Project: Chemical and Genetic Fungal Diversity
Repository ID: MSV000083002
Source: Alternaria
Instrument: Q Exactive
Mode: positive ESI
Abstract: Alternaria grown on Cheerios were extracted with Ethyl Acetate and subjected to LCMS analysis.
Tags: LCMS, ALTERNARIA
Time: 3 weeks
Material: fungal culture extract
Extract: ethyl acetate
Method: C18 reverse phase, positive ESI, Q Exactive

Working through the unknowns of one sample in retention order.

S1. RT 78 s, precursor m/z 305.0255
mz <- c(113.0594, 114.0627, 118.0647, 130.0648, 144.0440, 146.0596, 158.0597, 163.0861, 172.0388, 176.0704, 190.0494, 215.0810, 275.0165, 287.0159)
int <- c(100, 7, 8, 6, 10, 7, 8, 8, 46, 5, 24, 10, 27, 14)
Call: Precursor loses H2O to 287.0159.

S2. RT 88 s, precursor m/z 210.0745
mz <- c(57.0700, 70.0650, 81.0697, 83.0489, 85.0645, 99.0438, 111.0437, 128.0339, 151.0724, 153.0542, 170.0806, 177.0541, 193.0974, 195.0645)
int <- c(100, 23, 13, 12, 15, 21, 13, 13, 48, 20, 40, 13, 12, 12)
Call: Ion formula probably C10H12NO4+. A better scan would help confirm this.
Assigned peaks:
  m/z 57.0700 C4H9+
  m/z 70.0650 C4H8N+
  m/z 81.0697 C6H9+
  m/z 83.0489 C5H7O+
  m/z 85.0645 C5H9O+
  m/z 99.0438 C5H7O2+
  m/z 111.0437 C6H7O2+
  m/z 128.0339 C5H6NO3+
  m/z 153.0542 C8H9O3+

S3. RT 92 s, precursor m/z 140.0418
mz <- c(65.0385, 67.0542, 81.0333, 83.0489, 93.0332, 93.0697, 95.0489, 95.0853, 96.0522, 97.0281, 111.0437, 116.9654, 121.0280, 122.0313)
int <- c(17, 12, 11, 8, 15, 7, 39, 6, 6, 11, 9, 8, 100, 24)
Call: Ion C7H7O3+, likely [M+H]+ of C7H6O3; structure open. What was isolated is the M+1 isotope of that ion.
